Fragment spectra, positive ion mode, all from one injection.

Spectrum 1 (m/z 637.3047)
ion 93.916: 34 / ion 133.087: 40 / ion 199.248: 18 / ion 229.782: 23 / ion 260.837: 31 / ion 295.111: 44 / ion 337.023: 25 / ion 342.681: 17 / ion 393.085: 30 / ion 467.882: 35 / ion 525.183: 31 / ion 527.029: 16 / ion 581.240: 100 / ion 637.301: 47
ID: Mass differences fit C4H8 to 581.240. Best ion formula, uncertain: C33H51O8P2+. This ion alone may not settle the call. Some main peaks are unassigned, so the spectrum may be mixed. RT 2.8 min.

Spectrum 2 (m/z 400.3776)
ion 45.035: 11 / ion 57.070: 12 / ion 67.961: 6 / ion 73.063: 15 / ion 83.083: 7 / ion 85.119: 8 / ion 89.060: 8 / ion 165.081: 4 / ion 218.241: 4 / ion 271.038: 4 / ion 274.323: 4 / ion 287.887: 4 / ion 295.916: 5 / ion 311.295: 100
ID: Fragment formulas: 311.295 C20H39O2+, 57.070 C4H9+. Best ion formula, uncertain: C24H50NO3+. Confidence 0.70. RT 2.8 min.

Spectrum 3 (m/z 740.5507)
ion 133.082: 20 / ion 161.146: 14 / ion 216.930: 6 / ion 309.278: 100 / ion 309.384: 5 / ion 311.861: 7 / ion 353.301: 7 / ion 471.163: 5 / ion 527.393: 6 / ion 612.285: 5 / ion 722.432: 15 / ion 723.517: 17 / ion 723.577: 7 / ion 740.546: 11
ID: Best ion formula, uncertain: C38H78NO12+. This scan alone may not settle the call. Confidence 0.74. RT 2.9 min.

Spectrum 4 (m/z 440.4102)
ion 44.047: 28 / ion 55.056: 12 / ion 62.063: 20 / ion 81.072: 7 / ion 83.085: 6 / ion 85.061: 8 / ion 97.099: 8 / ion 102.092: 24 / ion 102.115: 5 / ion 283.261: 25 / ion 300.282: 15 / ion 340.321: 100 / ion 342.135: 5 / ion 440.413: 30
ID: Candidate ion formulas, none certain: C27H54NO3+ 0.28. RT 2.9 min.

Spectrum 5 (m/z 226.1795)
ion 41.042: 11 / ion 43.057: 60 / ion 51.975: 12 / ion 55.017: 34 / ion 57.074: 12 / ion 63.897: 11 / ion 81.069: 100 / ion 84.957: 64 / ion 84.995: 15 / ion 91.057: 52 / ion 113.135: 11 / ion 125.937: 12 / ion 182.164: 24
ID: Composition C13H24NO2+; not identified further. This scan alone may not settle the call. Some main peaks are unassigned, so the spectrum may be mixed. RT 3.0 min.

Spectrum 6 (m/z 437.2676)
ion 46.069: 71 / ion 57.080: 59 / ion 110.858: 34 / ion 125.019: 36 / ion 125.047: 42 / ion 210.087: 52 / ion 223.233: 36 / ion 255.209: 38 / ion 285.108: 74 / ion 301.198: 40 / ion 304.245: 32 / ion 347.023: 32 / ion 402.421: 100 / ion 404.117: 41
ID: Best ion formula, uncertain: C23H42KO5+. This ion alone may not settle the call. Some main peaks are unassigned, so the spectrum may be mixed. RT 3.3 min.

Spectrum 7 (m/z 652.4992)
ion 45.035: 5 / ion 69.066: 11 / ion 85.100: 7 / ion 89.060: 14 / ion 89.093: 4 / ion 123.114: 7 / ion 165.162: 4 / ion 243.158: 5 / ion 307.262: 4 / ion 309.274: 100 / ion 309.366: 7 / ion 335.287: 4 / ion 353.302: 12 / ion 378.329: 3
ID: Best ion formula, uncertain: C34H70NO10+. Some main peaks are unassigned, so the spectrum may be mixed. RT 3.3 min.

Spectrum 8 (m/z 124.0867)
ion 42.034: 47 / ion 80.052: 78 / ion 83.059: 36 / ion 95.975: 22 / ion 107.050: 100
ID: Peaks explained: 83.059 C4H7N2+, 42.034 C2H4N+. Composition C6H10N3+; not identified further. Some main peaks are unassigned, so the spectrum may be mixed. RT 3.3 min.

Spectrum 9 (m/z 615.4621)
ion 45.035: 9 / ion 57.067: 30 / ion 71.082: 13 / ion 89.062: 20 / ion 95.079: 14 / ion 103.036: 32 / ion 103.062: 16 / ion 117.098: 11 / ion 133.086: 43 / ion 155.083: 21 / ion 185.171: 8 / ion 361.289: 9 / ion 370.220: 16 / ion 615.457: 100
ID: Best ion formula, uncertain: C38H63O6+. Some main peaks are unassigned, so the spectrum may be mixed. RT 3.3 min.

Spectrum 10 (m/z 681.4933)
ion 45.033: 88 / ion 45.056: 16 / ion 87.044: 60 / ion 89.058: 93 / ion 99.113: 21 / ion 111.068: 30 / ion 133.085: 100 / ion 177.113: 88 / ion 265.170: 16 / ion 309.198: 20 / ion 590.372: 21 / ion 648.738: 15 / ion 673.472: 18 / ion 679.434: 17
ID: No annotation. RT 3.4 min.

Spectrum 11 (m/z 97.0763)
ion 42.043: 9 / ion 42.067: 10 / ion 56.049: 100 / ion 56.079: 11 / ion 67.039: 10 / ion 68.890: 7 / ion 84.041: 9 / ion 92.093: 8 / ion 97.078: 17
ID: Best ion formula, uncertain: C5H9N2+. Confidence 0.89. RT 3.5 min.

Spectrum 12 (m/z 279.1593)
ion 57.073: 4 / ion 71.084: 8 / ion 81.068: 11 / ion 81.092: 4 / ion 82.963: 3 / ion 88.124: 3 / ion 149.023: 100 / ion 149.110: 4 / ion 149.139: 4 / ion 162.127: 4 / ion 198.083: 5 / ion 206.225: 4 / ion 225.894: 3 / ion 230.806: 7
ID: Likely formula C16H22O4 ([M+H]+, ion C16H23O4+). Confidence 0.86. RT 3.5 min.
Possible structures for C16H22O4 [M+H]+ (probability): Dibutyl phthalate, CCCCOC(=O)c1ccccc1C(=O)OCCCC (0.21); Diisobutyl phthalate, CC(C)COC(=O)c1ccccc1C(=O)OCC(C)C (0.09); MEHP, CCCCC(CC)COC(=O)c1ccccc1C(=O)O (0.09); Octyl hydrogen phthalate, CCCCCCCCOC(=O)c1ccccc1C(=O)O (0.08); 2-Methyl butyl propyl phthalate, CCCOC(=O)c1ccccc1C(=O)OCC(C)CC (0.04); something else (0.49)

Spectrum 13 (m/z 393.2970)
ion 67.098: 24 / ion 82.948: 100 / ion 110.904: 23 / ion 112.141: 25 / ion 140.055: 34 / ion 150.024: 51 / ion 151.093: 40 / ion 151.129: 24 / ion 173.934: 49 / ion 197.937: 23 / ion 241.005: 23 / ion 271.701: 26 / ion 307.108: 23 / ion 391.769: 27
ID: Composition C22H42NaO4+; not identified further. This ion alone may not settle the call. Some main peaks are unassigned, so the spectrum may be mixed. RT 3.6 min.

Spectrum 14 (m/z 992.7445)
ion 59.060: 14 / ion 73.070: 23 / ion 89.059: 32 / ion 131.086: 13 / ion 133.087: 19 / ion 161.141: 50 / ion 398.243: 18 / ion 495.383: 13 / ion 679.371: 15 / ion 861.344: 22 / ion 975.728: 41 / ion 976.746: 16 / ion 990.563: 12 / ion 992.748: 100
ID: Unassigned. RT 3.6 min.

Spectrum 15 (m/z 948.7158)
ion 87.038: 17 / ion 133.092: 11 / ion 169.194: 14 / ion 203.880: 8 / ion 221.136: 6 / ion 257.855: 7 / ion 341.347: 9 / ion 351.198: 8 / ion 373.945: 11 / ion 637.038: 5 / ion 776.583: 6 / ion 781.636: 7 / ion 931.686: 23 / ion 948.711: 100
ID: Mass differences fit NH3 to 931.686. RT 3.6 min.

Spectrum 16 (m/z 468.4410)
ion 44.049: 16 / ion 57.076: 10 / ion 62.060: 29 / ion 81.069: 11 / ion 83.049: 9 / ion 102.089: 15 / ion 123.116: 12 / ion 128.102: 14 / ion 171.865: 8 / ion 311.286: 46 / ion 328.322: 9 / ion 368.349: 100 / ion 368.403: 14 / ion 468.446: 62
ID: Not annotated. RT 3.6 min.

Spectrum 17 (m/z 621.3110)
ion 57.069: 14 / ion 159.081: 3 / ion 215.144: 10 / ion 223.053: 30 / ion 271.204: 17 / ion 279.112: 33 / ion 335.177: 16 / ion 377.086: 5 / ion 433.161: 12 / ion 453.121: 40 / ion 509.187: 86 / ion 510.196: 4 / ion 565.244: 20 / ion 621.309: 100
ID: Mass differences fit C4H8 to 565.244. Main product ions: 453.121 C21H27O7P2+, 279.112 C8H25O6P2+. Likely formula C33H50O7P2 ([M+H]+, ion C33H51O7P2+). Likely class: Benzene and substituted derivatives. Confidence 0.94. RT 3.6 min.
Possible structures for C33H50O7P2 [M+H]+ (probability): CC(C)(C)c1ccc(OP2OCC3(CO2)COP(=O)(Oc2ccc(C(C)(C)C)cc2C(C)(C)C)OC3)c(C(C)(C)C)c1 (0.30); CC(C)(C)c1ccc(OP2(=O)OCC3(CO2)COP(=O)(c2ccc(C(C)(C)C)cc2C(C)(C)C)OC3)c(C(C)(C)C)c1 (in silico) (0.04); something else (0.66)

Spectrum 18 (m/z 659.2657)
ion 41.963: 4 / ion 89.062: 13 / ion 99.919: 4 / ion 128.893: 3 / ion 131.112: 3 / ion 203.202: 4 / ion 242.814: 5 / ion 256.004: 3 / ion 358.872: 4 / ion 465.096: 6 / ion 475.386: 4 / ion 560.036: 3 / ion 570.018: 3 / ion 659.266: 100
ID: Best ion formula, uncertain: C33H50KO7P2+. This ion alone may not settle the call. RT 3.7 min.

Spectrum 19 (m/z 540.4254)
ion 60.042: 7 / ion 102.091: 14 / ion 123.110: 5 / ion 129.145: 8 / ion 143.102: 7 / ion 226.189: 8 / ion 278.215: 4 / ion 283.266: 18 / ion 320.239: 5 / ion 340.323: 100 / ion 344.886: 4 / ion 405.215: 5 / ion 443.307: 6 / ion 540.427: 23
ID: Best ion formula, uncertain: C31H58NO6+. RT 3.7 min.

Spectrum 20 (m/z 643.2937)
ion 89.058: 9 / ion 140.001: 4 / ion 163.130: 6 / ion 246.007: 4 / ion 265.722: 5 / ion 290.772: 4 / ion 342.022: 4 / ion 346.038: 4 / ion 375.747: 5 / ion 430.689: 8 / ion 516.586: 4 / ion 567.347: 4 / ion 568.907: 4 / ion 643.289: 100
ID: Composition C33H50NaO7P2+; not identified further. This ion alone may not settle the call. RT 3.9 min.

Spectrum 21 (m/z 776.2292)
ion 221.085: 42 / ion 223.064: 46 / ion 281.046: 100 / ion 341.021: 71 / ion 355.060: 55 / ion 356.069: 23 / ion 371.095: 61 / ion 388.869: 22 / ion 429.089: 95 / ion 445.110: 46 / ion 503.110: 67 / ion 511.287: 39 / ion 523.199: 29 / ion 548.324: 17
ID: Reads as siloxane background ion. This scan alone may not settle the call. Confidence 0.92. RT 4.2 min.

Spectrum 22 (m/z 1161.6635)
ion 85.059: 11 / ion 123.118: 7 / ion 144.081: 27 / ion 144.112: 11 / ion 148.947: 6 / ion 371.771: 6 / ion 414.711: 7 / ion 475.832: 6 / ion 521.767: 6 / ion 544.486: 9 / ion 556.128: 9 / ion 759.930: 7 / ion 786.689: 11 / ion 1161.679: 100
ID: Unassigned. RT 4.2 min.

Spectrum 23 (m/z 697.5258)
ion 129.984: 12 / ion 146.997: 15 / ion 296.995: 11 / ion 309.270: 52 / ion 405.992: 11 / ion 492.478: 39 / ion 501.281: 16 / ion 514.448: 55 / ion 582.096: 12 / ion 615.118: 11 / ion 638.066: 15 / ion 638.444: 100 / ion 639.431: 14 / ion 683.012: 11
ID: Best ion formula, uncertain: C37H75N2NaO6P+. RT 4.3 min.

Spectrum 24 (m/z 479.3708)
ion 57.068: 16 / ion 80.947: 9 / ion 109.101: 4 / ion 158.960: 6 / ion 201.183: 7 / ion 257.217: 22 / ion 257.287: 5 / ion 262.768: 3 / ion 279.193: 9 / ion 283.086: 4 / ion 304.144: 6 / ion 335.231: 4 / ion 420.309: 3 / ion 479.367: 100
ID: Composition C27H52NaO5+; not identified further. This ion alone may not settle the call. RT 4.3 min.

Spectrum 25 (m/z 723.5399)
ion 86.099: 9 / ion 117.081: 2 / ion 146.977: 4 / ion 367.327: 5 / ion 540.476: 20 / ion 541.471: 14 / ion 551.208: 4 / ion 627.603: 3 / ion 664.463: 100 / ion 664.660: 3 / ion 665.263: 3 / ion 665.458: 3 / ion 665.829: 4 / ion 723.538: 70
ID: Mass differences fit C3H9N to 664.463. Likely the lipid SM 34:2;O2 (C39H77N2O6P, [M+Na]+). Confidence 0.74. RT 4.3 min.

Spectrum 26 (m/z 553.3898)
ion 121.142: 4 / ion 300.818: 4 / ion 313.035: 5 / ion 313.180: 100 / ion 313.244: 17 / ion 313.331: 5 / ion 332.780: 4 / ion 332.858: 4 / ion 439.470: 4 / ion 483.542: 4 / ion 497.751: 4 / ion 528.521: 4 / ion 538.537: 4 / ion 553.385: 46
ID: Likely CCCCCCCCCCCCOC(=O)CCSCCC(=O)OCCCCCCC(O)CCCCC or a close isomer (C30H58O5S, [M+Na]+). This ion alone may not settle the call. Confidence 0.80. RT 4.6 min.

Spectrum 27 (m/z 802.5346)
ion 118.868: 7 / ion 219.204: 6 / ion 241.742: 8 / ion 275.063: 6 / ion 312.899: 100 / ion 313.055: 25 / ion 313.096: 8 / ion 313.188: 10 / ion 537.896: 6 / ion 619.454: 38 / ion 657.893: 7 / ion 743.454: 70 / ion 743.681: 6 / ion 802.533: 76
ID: Best ion formula, uncertain: C44H78NNaO8P+. This scan alone may not settle the call. RT 4.7 min.

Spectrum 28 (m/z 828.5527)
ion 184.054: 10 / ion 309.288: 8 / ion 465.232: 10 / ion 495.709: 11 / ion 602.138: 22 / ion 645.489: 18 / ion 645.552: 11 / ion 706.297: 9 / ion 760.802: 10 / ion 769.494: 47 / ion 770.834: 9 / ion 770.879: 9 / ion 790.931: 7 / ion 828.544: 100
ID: Best ion formula, uncertain: C46H80NNaO8P+. This scan alone may not settle the call. RT 4.7 min.

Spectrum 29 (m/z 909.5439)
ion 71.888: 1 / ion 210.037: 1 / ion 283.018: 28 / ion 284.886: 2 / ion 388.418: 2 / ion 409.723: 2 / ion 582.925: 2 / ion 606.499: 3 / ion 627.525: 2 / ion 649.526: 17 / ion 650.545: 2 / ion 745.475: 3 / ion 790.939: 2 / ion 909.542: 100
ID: Best ion formula, uncertain: C47H83NaO13P+. Confidence 0.58. RT 5.0 min.

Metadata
Preparation in this study: Urine frozen at -80 C; analysed by Q-TOF LC-MS/MS in positive mode; pooled group samples injected at two volumes.
Run details: run type: pooled QC; method: Q-TOF LC-MS/MS positive mode
Dataset: Metabolomics Workbench ST000329 - GNPS - Minimal change disease and focal segmental sclerosis in urine
Tags: Metabolomics Workbench, ST000329, Metabolomics
